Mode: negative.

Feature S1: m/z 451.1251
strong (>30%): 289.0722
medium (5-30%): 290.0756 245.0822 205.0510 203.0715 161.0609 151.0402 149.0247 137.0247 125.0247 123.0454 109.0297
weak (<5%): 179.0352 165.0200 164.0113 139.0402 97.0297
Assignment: Tentatively Catechin 7-O-glucopyranoside, OCC1OC(Oc2cc(O)c3c(c2)OC(c2ccc(O)c(O)c2)C(O)C3)C(O)C(O)C1O or a related isomer (C21H24O11, [M-H]-). Class: Flavonoids. Estimated probability 0.52. CE 27.5.
Peaks: 97.0297 C5H5O2-; 109.0297 C6H5O2-; 123.0454 C7H7O2-; 125.0247 C6H5O3-; 137.0247 C7H5O3-; 149.0247 C8H5O3-; 151.0402 C8H7O3-; 161.0609 C10H9O2-; 179.0352 C9H7O4-; 203.0715 C12H11O3-; 205.0510 C11H9O4-; 245.0822 C14H13O4-; 289.0722 C15H13O6-
Chance of each structure for C21H24O11 [M-H]-: Catechin 7-O-glucopyranoside, OCC1OC(Oc2cc(O)c3c(c2)OC(c2ccc(O)c(O)c2)C(O)C3)C(O)C(O)C1O: 0.38; Catechin-5-O-glucoside, OCC1OC(Oc2cc(O)cc3c2CC(O)C(c2ccc(O)c(O)c2)O3)C(O)C(O)C1O: 0.14; something else: 0.48

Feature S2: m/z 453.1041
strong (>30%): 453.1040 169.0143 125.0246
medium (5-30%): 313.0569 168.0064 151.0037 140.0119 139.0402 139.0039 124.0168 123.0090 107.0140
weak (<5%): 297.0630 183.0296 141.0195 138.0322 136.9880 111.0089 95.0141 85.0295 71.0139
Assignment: Tentatively COc1cc(O)cc(OC2OC(COC(=O)c3cc(O)c(O)c(O)c3)C(O)C(O)C2O)c1 or a related isomer (C20H22O12, [M-H]-). Estimated probability 0.52. CE 27.5.
Peaks: 71.0139 C3H3O2-; 95.0141 C5H3O2-; 111.0089 C5H3O3-; 124.0168 C6H4O3-•; 125.0246 C6H5O3-; 139.0402 C7H7O3-; 140.0119 C6H4O4-•; 141.0195 C6H5O4-; 168.0064 C7H4O5-•; 169.0143 C7H5O5-; 183.0296 C8H7O5-; 297.0630 C13H13O8-; 313.0569 C13H13O9-; 453.1040 C20H21O12- (precursor)

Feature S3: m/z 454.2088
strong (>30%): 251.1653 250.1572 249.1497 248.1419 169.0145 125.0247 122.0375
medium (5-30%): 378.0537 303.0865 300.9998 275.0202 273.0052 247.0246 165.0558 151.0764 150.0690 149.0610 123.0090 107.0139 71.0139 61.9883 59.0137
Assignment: Tentative formulas, best first: C22H32NO9- 0.85. Top candidate: [M-H]- of C22H33NO9. Assuming C22H32NO9-: peaks explained: 251.1653 C15H23O3-, 249.1497 C15H21O3-, 247.0246 C12H7O6-, 169.0145 C7H5O5-, 165.0558 C9H9O3-, 151.0764 C9H11O2-, 149.0610 C9H9O2-, 125.0247 C6H5O3-, 71.0139 C3H3O2-, 59.0137 C2H3O2-. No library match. CE 27.5.

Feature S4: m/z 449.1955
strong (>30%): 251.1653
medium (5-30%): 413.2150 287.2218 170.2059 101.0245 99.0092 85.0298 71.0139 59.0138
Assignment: Ion formula probably C21H34ClO8-. Estimated probability 0.74. CE 27.5.
Peaks: 59.0138 C2H3O2-; 71.0139 C3H3O2-; 85.0298 C4H5O2-; 99.0092 C4H3O3-; 101.0245 C4H5O3-; 251.1653 C15H23O3-

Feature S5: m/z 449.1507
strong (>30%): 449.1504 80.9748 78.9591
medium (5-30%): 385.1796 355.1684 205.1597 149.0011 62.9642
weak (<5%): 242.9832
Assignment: C19H31O8P2-; most likely C19H32O8P2 as [M-H]-. No structure assigned. Estimated probability 0.71. CE 27.5.
Peaks: 78.9591 O3P-; 80.9748 H2O3P-; 149.0011 C4H6O4P-; 205.1597 C14H21O-; 242.9832 C5H9O7P2-; 355.1684 C18H28O5P- (loss of CH3O3P); 449.1504 C19H31O8P2- (precursor)

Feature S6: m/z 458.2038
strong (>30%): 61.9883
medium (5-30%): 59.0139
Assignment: Fragments with one fitting formula: 59.0139 C2H3O2-. Tentative formulas, best first: C21H32NO10- 0.88. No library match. CE 27.5.

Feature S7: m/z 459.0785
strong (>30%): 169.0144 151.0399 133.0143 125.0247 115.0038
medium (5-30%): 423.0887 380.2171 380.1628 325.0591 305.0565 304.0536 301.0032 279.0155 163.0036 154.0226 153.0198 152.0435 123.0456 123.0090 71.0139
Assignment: Neutral losses: C6H12O6 to 279.0155. Fragments with one fitting formula: 151.0399 C8H7O3-, 125.0247 C6H5O3-, 123.0456 C7H7O2-, 115.0038 C4H3O4-, 71.0139 C3H3O2-. No confident formula. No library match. CE 27.5.

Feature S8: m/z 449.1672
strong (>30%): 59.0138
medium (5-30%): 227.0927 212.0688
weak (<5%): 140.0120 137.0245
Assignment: Tentatively COc1cc(CC(O)CO)cc(OC)c1OC1OC(CO)C(O)C(O)C1O or a related isomer (C17H26O10, [M+CH3COO]-). Estimated probability 0.56. CE 27.5.
Peaks: 59.0138 C2H3O2-; 137.0245 C7H5O3-; 227.0927 C11H15O5-
Chance of each structure for C17H26O10 [M+CH3COO]-: COc1cc(CC(O)CO)cc(OC)c1OC1OC(CO)C(O)C(O)C1O: 0.56; something else: 0.44

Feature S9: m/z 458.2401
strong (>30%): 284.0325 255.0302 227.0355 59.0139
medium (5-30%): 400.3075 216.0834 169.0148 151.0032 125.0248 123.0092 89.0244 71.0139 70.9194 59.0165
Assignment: Fragments with one fitting formula: 125.0248 C6H5O3-, 89.0244 C3H5O3-, 71.0139 C3H3O2-, 59.0139 C2H3O2-. No confident formula. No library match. CE 27.5.

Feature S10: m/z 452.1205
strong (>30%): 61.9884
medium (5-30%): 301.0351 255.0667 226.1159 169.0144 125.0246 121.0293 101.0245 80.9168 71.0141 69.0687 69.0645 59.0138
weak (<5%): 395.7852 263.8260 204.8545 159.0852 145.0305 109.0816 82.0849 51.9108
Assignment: Tentative formulas, best first: C20H22NO11- 0.82. Assuming C20H22NO11-: assigned ions: 301.0351 C15H9O7-, 255.0667 C15H11O4-, 169.0144 C7H5O5-, 145.0305 C9H5O2-, 125.0246 C6H5O3-, 121.0293 C7H5O2-, 101.0245 C4H5O3-, 71.0141 C3H3O2-, 59.0138 C2H3O2-. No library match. CE 27.5.

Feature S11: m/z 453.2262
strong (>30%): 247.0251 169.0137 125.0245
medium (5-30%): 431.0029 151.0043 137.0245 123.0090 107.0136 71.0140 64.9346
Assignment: Fragments with one fitting formula: 125.0245 C6H5O3-, 71.0140 C3H3O2-. No confident formula. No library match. CE 27.5.

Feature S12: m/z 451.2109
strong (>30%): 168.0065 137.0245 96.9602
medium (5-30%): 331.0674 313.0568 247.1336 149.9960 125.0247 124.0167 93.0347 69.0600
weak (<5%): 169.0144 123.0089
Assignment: Fragments with one fitting formula: 125.0247 C6H5O3-, 93.0347 C6H5O-. No confident formula. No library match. CE 27.5.

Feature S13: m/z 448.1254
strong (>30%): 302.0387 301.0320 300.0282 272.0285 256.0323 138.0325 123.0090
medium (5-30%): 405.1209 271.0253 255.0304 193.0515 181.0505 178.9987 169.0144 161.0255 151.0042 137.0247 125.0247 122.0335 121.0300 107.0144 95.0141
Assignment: Neutral losses: HNCO to 405.1209. Fragments with one fitting formula: 125.0247 C6H5O3-, 95.0141 C5H3O2-. No confident formula. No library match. CE 27.5.

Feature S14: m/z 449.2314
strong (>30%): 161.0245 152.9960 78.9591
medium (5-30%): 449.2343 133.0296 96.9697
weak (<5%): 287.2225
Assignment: A weak lead: LPA 18:2;O, C21H39O8P, [M-H]-. Estimated probability 0.92. CE 27.5.
Peaks: 78.9591 O3P-; 96.9697 H2O4P-; 133.0296 C8H5O2-; 152.9960 C3H6O5P-; 161.0245 C9H5O3-; 287.2225 C16H31O4-; 449.2343 C21H38O8P- (precursor)

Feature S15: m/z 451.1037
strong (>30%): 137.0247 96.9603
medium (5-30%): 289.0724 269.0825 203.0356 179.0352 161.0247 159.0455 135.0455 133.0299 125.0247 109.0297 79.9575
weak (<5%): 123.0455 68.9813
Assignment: Composition C24H19O9-; not identified further. Estimated probability 1.00. CE 27.5.
Peaks: 109.0297 C6H5O2-; 125.0247 C6H5O3-; 133.0299 C8H5O2-; 135.0455 C8H7O2-; 137.0247 C7H5O3-; 159.0455 C10H7O2-; 161.0247 C9H5O3-; 179.0352 C9H7O4-; 203.0356 C11H7O4-; 269.0825 C16H13O4-; 289.0724 C15H13O6-

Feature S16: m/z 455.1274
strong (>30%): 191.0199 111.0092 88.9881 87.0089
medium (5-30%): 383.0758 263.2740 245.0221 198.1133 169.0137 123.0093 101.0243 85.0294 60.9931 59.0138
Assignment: Fragments with one fitting formula: 111.0092 C5H3O3-, 101.0243 C4H5O3-, 87.0089 C3H3O3-, 85.0294 C4H5O2-, 59.0138 C2H3O2-. Tentative formulas, best first: C14H23N4O13- 0.18. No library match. CE 27.5.

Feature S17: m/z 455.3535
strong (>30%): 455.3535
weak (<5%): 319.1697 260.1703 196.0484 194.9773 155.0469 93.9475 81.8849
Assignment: Ion formula probably C30H47O3-. CE 27.5.

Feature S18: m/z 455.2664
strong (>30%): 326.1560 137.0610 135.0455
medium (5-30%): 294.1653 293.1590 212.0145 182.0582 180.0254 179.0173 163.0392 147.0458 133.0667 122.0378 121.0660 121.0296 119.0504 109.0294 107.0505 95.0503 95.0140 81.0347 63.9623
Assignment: Fragments with one fitting formula: 137.0610 C8H9O2-, 121.0660 C8H9O-, 109.0294 C6H5O2-, 107.0505 C7H7O-, 95.0503 C6H7O-, 95.0140 C5H3O2-, 81.0347 C5H5O-. Tentative formulas, best first: C25H35N4O4- 0.38. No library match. CE 27.5.

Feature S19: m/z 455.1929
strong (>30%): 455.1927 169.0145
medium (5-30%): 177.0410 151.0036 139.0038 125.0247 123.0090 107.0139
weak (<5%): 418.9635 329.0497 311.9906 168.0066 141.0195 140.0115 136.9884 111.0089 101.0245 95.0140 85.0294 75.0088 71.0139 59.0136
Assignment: C22H31O10-; most likely C22H32O10 as [M-H]-. No structure assigned. Estimated probability 0.82. CE 27.5.
Peaks: 59.0136 C2H3O2-; 71.0139 C3H3O2-; 75.0088 C2H3O3-; 85.0294 C4H5O2-; 95.0140 C5H3O2-; 101.0245 C4H5O3-; 111.0089 C5H3O3-; 125.0247 C6H5O3-; 140.0115 C6H4O4-•; 141.0195 C6H5O4-; 168.0066 C7H4O5-•; 169.0145 C7H5O5-; 177.0410 C6H9O6-; 455.1927 C22H31O10- (precursor)

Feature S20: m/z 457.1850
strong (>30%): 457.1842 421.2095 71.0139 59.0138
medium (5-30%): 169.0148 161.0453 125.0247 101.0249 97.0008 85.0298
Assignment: Neutral losses: HCl to 421.2095. Fragments with one fitting formula: 125.0247 C6H5O3-, 101.0249 C4H5O3-, 85.0298 C4H5O2-, 71.0139 C3H3O2-, 59.0138 C2H3O2-. No confident formula. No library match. CE 27.5.

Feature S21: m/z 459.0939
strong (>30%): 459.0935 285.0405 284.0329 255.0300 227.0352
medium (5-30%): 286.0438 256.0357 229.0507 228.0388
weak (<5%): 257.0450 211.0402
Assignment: C22H19O11-; most likely C22H20O11 as [M-H]-. No structure assigned. Estimated probability 0.98. CE 27.5.
Peaks: 227.0352 C13H7O4-; 229.0507 C13H9O4-; 257.0450 C14H9O5-; 284.0329 C15H8O6-•; 285.0405 C15H9O6-; 459.0935 C22H19O11- (precursor)
Chance of each structure for C22H20O11 [M-H]-: 5'-O-Acetyljuglanin, CC(=O)OCC1OC(Oc2c(-c3ccc(O)cc3)oc3cc(O)cc(O)c3c2=O)C(O)C1O: 0.10; something else: 0.90

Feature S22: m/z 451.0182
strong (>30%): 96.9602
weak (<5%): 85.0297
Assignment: Tentative formulas, best first: C20H11N4O5S2- 0.15. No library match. CE 27.5.

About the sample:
Organism listed for the study: Persicaria chinensis
MS platform: Q Exactive
Study: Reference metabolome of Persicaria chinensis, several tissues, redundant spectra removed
